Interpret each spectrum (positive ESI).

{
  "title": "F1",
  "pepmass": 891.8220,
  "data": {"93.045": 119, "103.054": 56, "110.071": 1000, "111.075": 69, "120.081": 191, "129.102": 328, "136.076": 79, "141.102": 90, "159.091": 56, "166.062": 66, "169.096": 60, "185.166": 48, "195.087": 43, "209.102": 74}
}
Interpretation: By mass alone: 159.091 C10H11N2+, 141.102 C7H13N2O+, 136.076 C8H10NO+, 129.102 C6H13N2O+, 120.081 C8H10N+, 110.071 C5H8N3+, 103.054 C8H7+, 93.045 C5H5N2+. The spectrum may be mixed. Eluted at 14.3 min. Collision energy 50.

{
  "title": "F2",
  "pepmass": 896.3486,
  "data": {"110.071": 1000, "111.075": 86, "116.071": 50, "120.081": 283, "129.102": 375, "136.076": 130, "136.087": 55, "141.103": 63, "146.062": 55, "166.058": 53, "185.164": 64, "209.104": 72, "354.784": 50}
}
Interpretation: By mass alone: 136.076 C8H10NO+, 129.102 C6H13N2O+, 120.081 C8H10N+, 116.071 C5H10NO2+, 110.071 C5H8N3+. The spectrum may be mixed. Eluted at 14.3 min. Collision energy 50.

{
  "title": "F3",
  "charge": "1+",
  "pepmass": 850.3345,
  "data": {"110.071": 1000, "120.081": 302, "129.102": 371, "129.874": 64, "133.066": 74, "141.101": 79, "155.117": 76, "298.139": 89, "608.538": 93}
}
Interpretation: By mass alone: 155.117 C8H15N2O+, 129.102 C6H13N2O+, 120.081 C8H10N+, 110.071 C5H8N3+. The spectrum may be mixed. Eluted at 14.3 min. Collision energy 50.

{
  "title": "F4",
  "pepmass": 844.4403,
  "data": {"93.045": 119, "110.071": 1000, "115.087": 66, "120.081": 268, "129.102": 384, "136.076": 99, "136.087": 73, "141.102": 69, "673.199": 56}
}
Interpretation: Best ion formula, uncertain: C37H58N13O10+. This scan alone may not settle the call. The spectrum may be mixed. Eluted at 14.4 min. Collision energy 50.
Peaks: 141.102: C7H13N2O+ | 136.087: C7H10N3+ | 136.076: C8H10NO+ | 129.102: C6H13N2O+ | 120.081: C8H10N+ | 115.087: C5H11N2O+ | 110.071: C5H8N3+ | 93.045: C5H5N2+

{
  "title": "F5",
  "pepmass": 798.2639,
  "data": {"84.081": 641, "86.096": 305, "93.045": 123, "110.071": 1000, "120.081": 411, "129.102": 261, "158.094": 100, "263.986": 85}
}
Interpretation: By mass alone: 129.102 C6H13N2O+, 120.081 C8H10N+, 110.071 C5H8N3+, 86.096 C5H12N+, 84.081 C5H10N+. The spectrum may be mixed. Eluted at 14.3 min. Collision energy 50.

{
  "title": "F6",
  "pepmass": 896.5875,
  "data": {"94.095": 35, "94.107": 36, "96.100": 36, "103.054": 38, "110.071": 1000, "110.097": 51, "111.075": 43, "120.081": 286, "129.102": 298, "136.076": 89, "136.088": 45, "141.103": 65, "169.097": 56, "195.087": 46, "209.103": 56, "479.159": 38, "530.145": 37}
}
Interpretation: By mass alone: 169.097 C8H13N2O2+, 136.076 C8H10NO+, 129.102 C6H13N2O+, 120.081 C8H10N+, 110.071 C5H8N3+. The spectrum may be mixed. Eluted at 14.3 min. Collision energy 50.

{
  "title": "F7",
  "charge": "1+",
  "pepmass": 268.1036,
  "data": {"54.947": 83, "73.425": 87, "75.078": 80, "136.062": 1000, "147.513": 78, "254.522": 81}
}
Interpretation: The ion is C10H14N5O4+. Eluted at 14.3 min. Collision energy 50.
Structure candidates for C10H13N5O4 [M+H]+, most likely first: 2-(hydroxymethyl)-5-(2-imino-1H-purin-9-yl)oxolane-3,4-diol, N=c1nc2c(c[nH]1)ncn2C1OC(CO)C(O)C1O, p=15% | Adenosine, Nc1ncnc2c1ncn2C1OC(CO)C(O)C1O, p=6% | 2-(6-aminopurin-9-yl)oxane-3,4,5-triol, Nc1ncnc2c1ncn2C1OCC(O)C(O)C1O, p=4% | none of these, p=75%
Peaks: 136.062: C5H6N5+

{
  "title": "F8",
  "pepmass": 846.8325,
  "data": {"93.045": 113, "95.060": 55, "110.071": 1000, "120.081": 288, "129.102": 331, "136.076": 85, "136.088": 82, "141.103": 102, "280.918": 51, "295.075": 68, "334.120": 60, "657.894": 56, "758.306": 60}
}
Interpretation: By mass alone: 136.076 C8H10NO+, 129.102 C6H13N2O+, 120.081 C8H10N+, 110.071 C5H8N3+, 95.060 C5H7N2+, 93.045 C5H5N2+. The spectrum may be mixed. Eluted at 14.4 min. Collision energy 50.

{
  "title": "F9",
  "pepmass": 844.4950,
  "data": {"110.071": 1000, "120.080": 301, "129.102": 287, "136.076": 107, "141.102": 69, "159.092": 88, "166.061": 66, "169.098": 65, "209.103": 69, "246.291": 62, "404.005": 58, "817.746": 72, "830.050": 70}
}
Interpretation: Best ion formula, uncertain: C46H66N7O8+. This scan alone may not settle the call. The spectrum may be mixed. Eluted at 14.3 min. Collision energy 50.
Peaks: 166.061: C7H8N3O2+ | 159.092: C10H11N2+ | 141.102: C7H13N2O+ | 136.076: C8H10NO+ | 129.102: C6H13N2O+ | 120.080: C8H10N+ | 110.071: C5H8N3+

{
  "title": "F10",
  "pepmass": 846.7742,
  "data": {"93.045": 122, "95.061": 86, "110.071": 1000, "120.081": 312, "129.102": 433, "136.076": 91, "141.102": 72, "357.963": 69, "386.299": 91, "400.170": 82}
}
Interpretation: By mass alone: 141.102 C7H13N2O+, 136.076 C8H10NO+, 129.102 C6H13N2O+, 120.081 C8H10N+, 110.071 C5H8N3+, 93.045 C5H5N2+. The spectrum may be mixed. Eluted at 14.3 min. Collision energy 50.

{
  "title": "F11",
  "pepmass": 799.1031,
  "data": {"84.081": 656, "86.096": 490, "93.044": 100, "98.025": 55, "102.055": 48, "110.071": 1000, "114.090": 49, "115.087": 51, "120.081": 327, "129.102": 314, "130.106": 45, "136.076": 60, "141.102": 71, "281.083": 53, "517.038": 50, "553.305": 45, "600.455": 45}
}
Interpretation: By mass alone: 141.102 C7H13N2O+, 136.076 C8H10NO+, 129.102 C6H13N2O+, 120.081 C8H10N+, 115.087 C5H11N2O+, 110.071 C5H8N3+, 93.044 C5H5N2+, 86.096 C5H12N+, 84.081 C5H10N+. The spectrum may be mixed. Eluted at 14.4 min. Collision energy 50.

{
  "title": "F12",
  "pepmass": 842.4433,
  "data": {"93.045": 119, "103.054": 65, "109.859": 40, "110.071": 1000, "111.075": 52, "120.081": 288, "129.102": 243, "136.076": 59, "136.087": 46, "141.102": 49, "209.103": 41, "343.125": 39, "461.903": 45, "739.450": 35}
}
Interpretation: By mass alone: 136.076 C8H10NO+, 129.102 C6H13N2O+, 120.081 C8H10N+, 110.071 C5H8N3+, 103.054 C8H7+, 93.045 C5H5N2+. The spectrum may be mixed. Eluted at 14.4 min. Collision energy 50.

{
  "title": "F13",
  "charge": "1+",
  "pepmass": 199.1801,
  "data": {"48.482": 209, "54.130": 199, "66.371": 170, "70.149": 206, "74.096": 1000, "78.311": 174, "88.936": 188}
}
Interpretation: The ion is C11H23N2O+. This scan alone may not settle the call. Much of the strong signal is not assigned to this ion. Eluted at 14.3 min. Collision energy 50.

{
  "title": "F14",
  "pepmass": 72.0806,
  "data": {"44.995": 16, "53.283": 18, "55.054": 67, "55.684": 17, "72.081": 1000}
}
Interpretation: The ion is C4H10N+. This scan alone may not settle the call. Eluted at 14.4 min. Collision energy 50.
Peaks: 72.081: C4H10N+ (precursor) | 55.054: C4H7+ (loss of NH3)

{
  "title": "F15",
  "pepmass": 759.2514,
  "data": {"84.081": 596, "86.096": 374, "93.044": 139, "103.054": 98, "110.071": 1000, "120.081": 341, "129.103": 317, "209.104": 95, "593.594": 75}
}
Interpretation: By mass alone: 129.103 C6H13N2O+, 110.071 C5H8N3+, 103.054 C8H7+, 93.044 C5H5N2+, 86.096 C5H12N+, 84.081 C5H10N+. The spectrum may be mixed. Eluted at 14.3 min. Collision energy 50.

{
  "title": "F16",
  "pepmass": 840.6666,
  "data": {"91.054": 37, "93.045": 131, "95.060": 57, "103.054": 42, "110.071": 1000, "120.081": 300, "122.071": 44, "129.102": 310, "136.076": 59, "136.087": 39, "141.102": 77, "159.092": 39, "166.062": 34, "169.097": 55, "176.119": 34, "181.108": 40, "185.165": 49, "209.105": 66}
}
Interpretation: By mass alone: 169.097 C8H13N2O2+, 141.102 C7H13N2O+, 136.076 C8H10NO+, 129.102 C6H13N2O+, 120.081 C8H10N+, 110.071 C5H8N3+, 95.060 C5H7N2+, 93.045 C5H5N2+. The spectrum may be mixed. Eluted at 14.4 min. Collision energy 50.

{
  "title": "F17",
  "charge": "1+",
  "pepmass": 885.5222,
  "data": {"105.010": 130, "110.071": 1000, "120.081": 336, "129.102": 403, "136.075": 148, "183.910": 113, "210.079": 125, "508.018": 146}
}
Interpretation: Best ion formula, uncertain: C48H69N8O8+. This ion alone may not settle the call. The spectrum may be mixed. Eluted at 14.4 min. Collision energy 50.
Peaks: 210.079: C13H10N2O+• | 136.075: C8H10NO+ | 129.102: C6H13N2O+ | 120.081: C8H10N+ | 110.071: C5H8N3+

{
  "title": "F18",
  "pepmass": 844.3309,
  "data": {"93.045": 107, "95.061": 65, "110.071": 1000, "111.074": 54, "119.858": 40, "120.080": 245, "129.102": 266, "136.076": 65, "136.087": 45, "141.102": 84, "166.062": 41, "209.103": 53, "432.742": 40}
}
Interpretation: By mass alone: 141.102 C7H13N2O+, 136.076 C8H10NO+, 129.102 C6H13N2O+, 120.080 C8H10N+, 110.071 C5H8N3+, 95.061 C5H7N2+, 93.045 C5H5N2+. The spectrum may be mixed. Eluted at 14.4 min. Collision energy 50.

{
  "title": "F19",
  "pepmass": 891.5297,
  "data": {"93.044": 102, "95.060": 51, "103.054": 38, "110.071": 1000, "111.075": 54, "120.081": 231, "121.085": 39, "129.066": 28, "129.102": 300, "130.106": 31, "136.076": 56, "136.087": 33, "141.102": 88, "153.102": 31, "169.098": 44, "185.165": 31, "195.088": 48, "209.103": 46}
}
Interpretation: By mass alone: 141.102 C7H13N2O+, 136.076 C8H10NO+, 129.102 C6H13N2O+, 120.081 C8H10N+, 110.071 C5H8N3+, 95.060 C5H7N2+, 93.044 C5H5N2+. The spectrum may be mixed. Eluted at 14.3 min. Collision energy 50.

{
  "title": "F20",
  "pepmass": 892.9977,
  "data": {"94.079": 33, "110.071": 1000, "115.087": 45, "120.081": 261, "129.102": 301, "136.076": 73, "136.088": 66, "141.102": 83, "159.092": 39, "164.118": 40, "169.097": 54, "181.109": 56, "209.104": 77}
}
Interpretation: By mass alone: 169.097 C8H13N2O2+, 141.102 C7H13N2O+, 136.076 C8H10NO+, 129.102 C6H13N2O+, 120.081 C8H10N+, 110.071 C5H8N3+. The spectrum may be mixed. Eluted at 14.3 min. Collision energy 50.

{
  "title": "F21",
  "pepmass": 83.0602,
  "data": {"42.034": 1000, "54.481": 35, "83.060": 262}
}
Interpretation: The ion is C4H7N2+. This scan alone may not settle the call. Eluted at 14.3 min. Collision energy 50.
Peaks: 83.060: C4H7N2+ (precursor) | 42.034: C2H4N+ (loss of C2H3N)

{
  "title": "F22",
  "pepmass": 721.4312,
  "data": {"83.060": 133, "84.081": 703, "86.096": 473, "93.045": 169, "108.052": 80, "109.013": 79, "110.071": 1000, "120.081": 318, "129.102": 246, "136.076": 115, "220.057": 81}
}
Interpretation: By mass alone: 136.076 C8H10NO+, 129.102 C6H13N2O+, 120.081 C8H10N+, 110.071 C5H8N3+, 93.045 C5H5N2+, 86.096 C5H12N+, 84.081 C5H10N+, 83.060 C4H7N2+. The spectrum may be mixed. Eluted at 14.3 min. Collision energy 50.

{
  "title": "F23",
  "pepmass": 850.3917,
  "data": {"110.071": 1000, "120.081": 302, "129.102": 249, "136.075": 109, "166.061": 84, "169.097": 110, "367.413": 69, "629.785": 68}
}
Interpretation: By mass alone: 169.097 C8H13N2O2+, 129.102 C6H13N2O+, 120.081 C8H10N+, 110.071 C5H8N3+. The spectrum may be mixed. Eluted at 14.4 min. Collision energy 50.

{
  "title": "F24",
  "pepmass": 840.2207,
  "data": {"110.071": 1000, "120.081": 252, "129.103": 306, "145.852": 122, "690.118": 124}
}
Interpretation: By mass alone: 129.103 C6H13N2O+, 120.081 C8H10N+, 110.071 C5H8N3+. The spectrum may be mixed. Eluted at 14.3 min. Collision energy 50.

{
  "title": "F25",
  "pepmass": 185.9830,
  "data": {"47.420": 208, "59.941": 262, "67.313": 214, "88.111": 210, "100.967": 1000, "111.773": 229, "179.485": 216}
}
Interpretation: Likely inorganic or metal-containing ion. This scan alone may not settle the call. Eluted at 14.3 min. Collision energy 50.

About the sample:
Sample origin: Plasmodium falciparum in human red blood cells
Instrument: Thermo Orbitrap Exploris 240
Sample metadata: strain: PfD7-GFP; material: red blood cells; time: 12 h; treatment: vehicle (DMSO); health: infected; chromatography: HILIC; Atlantis Premier BEH Z-HILIC (100 x 2.1mm, 1.7um)
Title: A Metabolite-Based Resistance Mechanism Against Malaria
